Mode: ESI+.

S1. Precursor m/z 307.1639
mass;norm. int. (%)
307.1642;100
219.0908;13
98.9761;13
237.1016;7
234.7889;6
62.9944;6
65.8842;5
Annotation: Likely formula C14H24N2O4 ([M+Na]+, ion C14H24N2NaO4+). Class: Carboxylic acids and derivatives. Another ion of the same compound would help confirm this. Observed at 13.1 min.

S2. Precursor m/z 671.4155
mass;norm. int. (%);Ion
70.0660;100;C4H8N+
217.1341;26;C13H17N2O+
86.0973;22;C5H12N+
120.0814;20;C8H10N+
473.2767;11;C25H37N4O5+
72.0817;10;C4H10N+
110.0719;10;C5H8N3+
211.1449;7;C11H19N2O2+
478.4201;6;
563.0125;6;
661.9752;6;
390.1862;6;
424.6610;6;
562.6539;6;
Annotation: Tentative composition C35H55N6O7+. Observed at 13.6 min.

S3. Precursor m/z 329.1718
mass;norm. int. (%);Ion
129.0300;100;C4H5N2O3+
296.1503;49;
155.1436;49;C10H19O+
71.0864;37;C5H11+
175.0356;33;C5H7N2O5+
95.0862;29;C7H11+
81.0707;24;C6H9+
85.1020;24;C6H13+
57.0708;20;C4H9+
142.0139;16;C5H4NO4+
157.0248;13;C5H5N2O4+
103.0508;11;C3H7N2O2+
137.1327;6;C10H17+
67.0550;5;C5H7+
Annotation: Tentative composition C15H25N2O6+. Observed at 14.0 min.

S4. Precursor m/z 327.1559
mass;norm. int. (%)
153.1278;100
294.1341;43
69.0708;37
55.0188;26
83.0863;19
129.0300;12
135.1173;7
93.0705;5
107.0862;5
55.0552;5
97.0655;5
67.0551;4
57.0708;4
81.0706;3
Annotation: Small ions: 153.1278 C10H17O+, 135.1173 C10H15+, 107.0862 C8H11+, 93.0705 C7H9+, 83.0863 C6H11+. Observed at 13.8 min.

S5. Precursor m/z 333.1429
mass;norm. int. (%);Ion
163.0118;100;C5H4N2NaO3+
289.1527;82;C14H22N2NaO3+ loss of CO2
271.1425;54;C14H20N2NaO2+ loss of CH2O3
119.0222;24;C4H4N2NaO+
315.1321;23;C15H20N2NaO4+ loss of H2O
98.9760;22;
69.0708;21;C5H9+
303.7058;13;
301.1332;13;
73.0643;11;C4H9O+
311.2346;9;
281.7098;8;
316.1539;8;
116.9868;7;
Annotation: Tentative composition C15H22N2NaO5+. Observed at 13.7 min.

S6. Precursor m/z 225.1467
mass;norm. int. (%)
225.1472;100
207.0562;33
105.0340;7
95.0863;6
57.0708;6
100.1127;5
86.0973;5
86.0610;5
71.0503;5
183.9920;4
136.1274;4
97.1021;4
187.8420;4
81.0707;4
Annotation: Small ions: 100.1127 C6H14N+, 97.1021 C7H13+. Observed at 13.8 min.

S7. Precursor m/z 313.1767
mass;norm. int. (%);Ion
141.0298;100;C5H5N2O3+
98.9760;79;
71.0864;66;C5H11+
155.1435;43;C10H19O+
95.0863;42;C7H11+
116.9865;41;
57.0708;41;C4H9+
211.1011;41;
85.1020;37;C6H13+
81.0707;33;C6H9+
253.1118;32;
229.1119;22;
271.1224;21;
134.9969;20;
Annotation: Likely formula C15H24N2O5 ([M+H]+, ion C15H25N2O5+). Observed at 13.9 min.

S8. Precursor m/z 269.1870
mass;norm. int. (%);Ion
104.9930;100;
155.1435;90;C10H19O+
57.0708;76;C4H9+
71.0864;67;C5H11+
87.0561;59;C3H7N2O+
95.0863;48;C7H11+
81.0707;47;C6H9+
85.1019;43;C6H13+
115.0509;38;C4H7N2O2+
209.1294;21;C11H17N2O2+ loss of C3H8O
143.0459;16;C5H7N2O3+
67.0552;15;C5H7+
137.1330;14;C10H17+
254.2288;14;
Annotation: Likely formula C14H24N2O3 ([M+H]+, ion C14H25N2O3+). Observed at 13.2 min.
Structure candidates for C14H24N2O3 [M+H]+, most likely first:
- CCCCCCCCCC(=O)NC1CC(=O)NC1=O (in silico) (0.12)
- other (0.88)

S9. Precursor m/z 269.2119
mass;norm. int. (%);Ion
104.9930;100;
209.1292;74;
57.0708;57;C4H9+
83.0864;42;C6H11+
111.0559;37;
109.1019;34;C8H13+
181.1343;34;
55.0552;33;C4H7+
81.0706;31;C6H9+
251.2012;24;C16H27O2+ loss of H2O
97.1020;24;C7H13+
127.1124;24;C8H15O+
93.0708;23;C7H9+
67.0552;23;C5H7+
Annotation: The ion is C16H29O3+. Observed at 13.5 min.

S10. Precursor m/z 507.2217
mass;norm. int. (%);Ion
247.0580;100;C11H12NaO5+
381.1164;83;C16H22NaO9+
507.2220;14;C24H36NaO10+ precursor
57.0708;5;C4H9+
99.0448;5;C5H7O2+
335.1793;5;
363.1056;4;
139.0508;4;
357.7374;3;
442.1501;3;
302.8588;3;
373.1628;3;
197.9274;2;
Annotation: Tentative composition C24H36NaO10+. Observed at 13.5 min.

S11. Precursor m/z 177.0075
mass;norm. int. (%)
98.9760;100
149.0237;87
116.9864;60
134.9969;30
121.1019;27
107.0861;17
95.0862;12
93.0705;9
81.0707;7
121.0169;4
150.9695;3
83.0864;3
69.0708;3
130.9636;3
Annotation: Reads as calcium adduct ion (CaC4H9O5+). Observed at 13.7 min.

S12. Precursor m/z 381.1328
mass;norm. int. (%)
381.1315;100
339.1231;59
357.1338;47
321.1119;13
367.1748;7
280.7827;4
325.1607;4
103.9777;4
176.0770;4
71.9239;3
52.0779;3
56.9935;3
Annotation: Losses from the precursor: C2H2O to 339.1231, C2H4O2 to 321.1119. Observed at 13.7 min.

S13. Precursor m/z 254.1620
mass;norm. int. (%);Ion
254.1620;100;C11H20N5O2+ precursor
195.1134;39;C10H15N2O2+ loss of CH5N3
224.1987;31;
128.0348;24;
153.1278;9;
57.0708;7;C4H9+
60.0565;6;
194.1294;6;C10H16N3O+ loss of CH4N2O
100.0398;3;C4H6NO2+
55.0188;2;C3H3O+
69.0708;2;C5H9+
83.0863;2;C6H11+
240.0964;2;
237.1360;2;
Annotation: Likely formula C11H19N5O2 ([M+H]+, ion C11H20N5O2+). Observed at 13.3 min.
Structure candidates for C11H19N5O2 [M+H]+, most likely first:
- Verpacamide A, NC(N)=NCCCC1NC(=O)C2CCCN2C1=O (0.46)
- other (0.54)

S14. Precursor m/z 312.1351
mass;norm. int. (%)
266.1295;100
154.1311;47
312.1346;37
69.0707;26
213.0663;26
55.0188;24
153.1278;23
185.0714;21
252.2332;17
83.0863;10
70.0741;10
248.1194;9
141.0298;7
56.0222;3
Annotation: Losses from the precursor: CH2O2 to 266.1295. Small ions: 153.1278 C10H17O+, 141.0298 C5H5N2O3+, 83.0863 C6H11+. Observed at 13.8 min.

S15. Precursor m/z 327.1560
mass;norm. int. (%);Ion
153.1280;100;C10H17O+
69.0708;45;C5H9+
294.1342;34;
55.0188;20;C3H3O+
83.0863;15;C6H11+
129.0302;12;C4H5N2O3+
238.1447;10;C13H20NO3+ loss of C2H3NO3
98.9849;9;
93.0707;5;C7H9+
313.1092;4;
79.0552;3;
170.1545;3;
252.7403;3;
57.0707;3;
Annotation: Tentative composition C15H23N2O6+. The call may need more than this one scan. Observed at 13.4 min.

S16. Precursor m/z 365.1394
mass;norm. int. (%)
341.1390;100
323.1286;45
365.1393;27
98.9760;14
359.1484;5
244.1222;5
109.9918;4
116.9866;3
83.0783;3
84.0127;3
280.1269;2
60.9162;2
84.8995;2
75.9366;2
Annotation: Tentative composition C22H21O5+. Observed at 13.7 min.

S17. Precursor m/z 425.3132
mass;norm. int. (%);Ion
425.3133;100;C22H41N4O4+ precursor
175.1193;18;C6H15N4O2+
158.0927;12;C6H12N3O2+
70.0660;7;C4H8N+
215.1802;4;C16H23+
125.1441;4;
388.9493;4;
406.3711;3;
135.1172;3;C10H15+
210.1360;3;
114.1024;3;C5H12N3+
98.9721;3;
240.0164;3;
118.0088;3;
Annotation: Tentative composition C22H41N4O4+. Observed at 14.1 min.

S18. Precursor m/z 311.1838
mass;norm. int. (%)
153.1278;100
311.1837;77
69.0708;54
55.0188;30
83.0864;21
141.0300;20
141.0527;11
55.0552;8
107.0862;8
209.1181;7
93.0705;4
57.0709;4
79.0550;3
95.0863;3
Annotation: Small ions: 153.1278 C10H17O+, 107.0862 C8H11+, 83.0864 C6H11+. Observed at 14.1 min.

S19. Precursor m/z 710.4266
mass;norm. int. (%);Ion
70.0660;100;C4H8N+
473.2770;73;C25H37N4O5+
120.0815;22;C8H10N+
217.1344;19;C13H17N2O+
86.0973;13;C5H12N+
126.0557;8;C6H8NO2+
245.1293;8;C14H17N2O2+
376.2242;8;C20H30N3O4+
279.1708;7;C15H23N2O3+
98.0607;7;C5H8NO+
72.0818;6;C4H10N+
581.7872;5;
335.2104;4;
471.2988;4;C26H39N4O4+
Annotation: Tentative composition C37H56N7O7+. Observed at 13.2 min.

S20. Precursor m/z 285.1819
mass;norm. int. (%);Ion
71.0864;100;C5H11+
155.1434;70;C10H19O+
57.0708;69;C4H9+
85.1019;62;C6H13+
95.0863;62;C7H11+
81.0707;54;C6H9+
103.0509;41;C3H7N2O2+
70.0296;16;C3H4NO+
67.0551;14;C5H7+
137.1329;12;C10H17+
172.1701;10;C10H22NO+
69.0707;8;C5H9+
86.0244;7;C3H4NO2+
83.0864;4;C6H11+
Annotation: Likely formula C14H24N2O4 ([M+H]+, ion C14H25N2O4+). Class: Carboxylic acids and derivatives. Observed at 13.1 min.
Structure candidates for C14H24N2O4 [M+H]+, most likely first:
- CCCCCCCCCC(=O)NC1CC(=O)N(O)C1=O (in silico) (0.13)
- other (0.87)

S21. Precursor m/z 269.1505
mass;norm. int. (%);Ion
209.1292;100;C11H17N2O2+ loss of C2H4O2
57.0708;65;C4H9+
181.1344;51;C10H17N2O+ loss of C3H4O3
269.1504;49;C13H21N2O4+ precursor
111.0559;47;C5H7N2O+
55.0552;31;C4H7+
143.0458;30;C5H7N2O3+
83.0863;26;C6H11+
104.9929;16;
85.0404;16;C3H5N2O+
127.1123;14;C8H15O+
109.1017;13;C8H13+
241.1552;13;C12H21N2O3+ loss of CO
99.0560;13;C4H7N2O+
Annotation: Likely formula C13H20N2O4 ([M+H]+, ion C13H21N2O4+). Class: Carboxylic acids and derivatives. Observed at 13.6 min.

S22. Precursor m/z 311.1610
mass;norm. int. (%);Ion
153.1278;100;C10H17O+
69.0708;75;C5H9+
55.0188;48;C3H3O+
83.0863;31;C6H11+
209.1179;31;C12H17O3+
237.1127;31;C13H17O4+ loss of C2H6N2O
141.0300;21;C5H5N2O3+
57.0708;16;C4H9+
135.1176;13;C10H15+
93.0707;11;C7H9+
107.0862;11;C8H11+
311.1592;8;C15H23N2O5+ precursor
109.1018;5;C8H13+
79.0550;5;C6H7+
Annotation: Tentative composition C15H23N2O5+. The call may need more than this one scan. Observed at 13.4 min.

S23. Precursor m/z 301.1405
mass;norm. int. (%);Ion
81.0343;100;C5H5O+
127.1124;66;C8H15O+
57.0708;63;C4H9+
129.0300;59;C4H5N2O3+
153.1278;54;C10H17O+
268.1187;49;
175.0355;38;C5H7N2O5+
268.1547;22;
69.0708;17;C5H9+
157.0251;15;C5H5N2O4+
142.0141;14;C5H4NO4+
130.0504;13;C5H8NO3+
83.0862;13;C6H11+
102.0555;13;C4H8NO2+
Annotation: Tentative composition C13H21N2O6+. Observed at 13.1 min.

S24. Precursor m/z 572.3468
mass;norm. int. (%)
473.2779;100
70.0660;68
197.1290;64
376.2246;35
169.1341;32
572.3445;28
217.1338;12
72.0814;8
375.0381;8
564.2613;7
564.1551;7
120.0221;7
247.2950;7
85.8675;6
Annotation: Small ions: 169.1341 C9H17N2O+, 72.0814 C4H10N+. Observed at 13.6 min.

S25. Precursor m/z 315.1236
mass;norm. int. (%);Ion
149.0602;100;C9H9O2+
153.1278;85;
57.0708;29;C4H9+
254.1763;24;
105.0342;23;C7H5O+
102.0556;18;
69.0708;18;C5H9+
55.0188;14;C3H3O+
83.0864;12;C6H11+
67.0552;11;C5H7+
127.1121;11;
282.1707;11;
301.1768;9;
157.0613;7;
Annotation: Likely formula C18H18O5 ([M+H]+, ion C18H19O5+). Observed at 13.6 min.
Structure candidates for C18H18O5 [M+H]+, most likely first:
- Diethylene glycol dibenzoate, O=C(OCCOCCOC(=O)c1ccccc1)c1ccccc1 (0.21)
- other (0.79)

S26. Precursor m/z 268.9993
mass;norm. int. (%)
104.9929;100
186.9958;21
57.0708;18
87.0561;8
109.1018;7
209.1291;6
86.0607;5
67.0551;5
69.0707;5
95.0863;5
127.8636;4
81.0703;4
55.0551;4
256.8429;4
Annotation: Reads as salt cluster ion (C6H9O6Na4+). This scan alone may not settle the call. Observed at 14.0 min.

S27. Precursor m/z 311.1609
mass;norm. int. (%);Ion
153.1279;100;C10H17O+
69.0708;47;C5H9+
55.0188;40;C3H3O+
83.0863;30;C6H11+
141.0299;17;C5H5N2O3+
97.0655;10;C6H9O+
93.0706;9;C7H9+
55.0552;9;C4H7+
107.0861;8;C8H11+
135.1172;7;C10H15+
209.1178;6;C12H17O3+
57.0708;3;
95.0864;3;
67.0551;3;
Annotation: Tentative composition C15H23N2O5+. The call may need more than this one scan. Observed at 14.0 min.

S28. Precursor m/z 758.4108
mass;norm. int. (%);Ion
70.0660;100;C4H8N+
199.1083;18;C9H15N2O3+
217.1341;10;C13H17N2O+
227.1033;8;C10H15N2O4+
72.0816;6;C4H10N+
229.1189;5;C10H17N2O4+
183.1499;5;C10H19N2O+
651.4306;5;
118.9127;5;
154.1077;4;
236.2614;4;
149.9530;4;
90.0144;4;
71.0038;4;
Annotation: Likely formula C37H55N7O10 ([M+H]+, ion C37H56N7O10+). Class: Carboxylic acids and derivatives. Observed at 13.3 min.
Structure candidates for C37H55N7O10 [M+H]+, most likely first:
- CC(NC(=O)C(N)C(C)C)C(=O)N1CCCC1C(=O)NC(Cc1ccccc1)C(=O)N1CCCC1C(=O)NC(CCC(=O)O)C(=O)NC(C(=O)O)C(C)C (in silico) (0.17)
- other (0.83)

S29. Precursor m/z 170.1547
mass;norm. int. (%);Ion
170.1545;100;C10H20NO+ precursor
72.0453;47;C3H6NO+ loss of C7H14
69.0708;12;C5H9+
55.0188;9;C3H3O+
83.0863;6;C6H11+ loss of C4H9NO
153.1278;3;C10H17O+ loss of NH3
55.0551;3;C4H7+
57.0708;2;C4H9+
97.0654;1;
86.0608;1;
93.0705;1;
100.0762;1;
107.0861;1;
Annotation: A weak lead: FA 10:1 amide, C10H19NO, [M+H]+. Observed at 13.1 min.

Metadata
Organism: Pseudomonas fluorescens
Acquired on: Q Exactive
Preparation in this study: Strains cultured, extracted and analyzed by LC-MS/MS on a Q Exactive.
Strain: FW300-N2E3
Dataset: Tiny Earth JGI strains Batch 1
MassIVE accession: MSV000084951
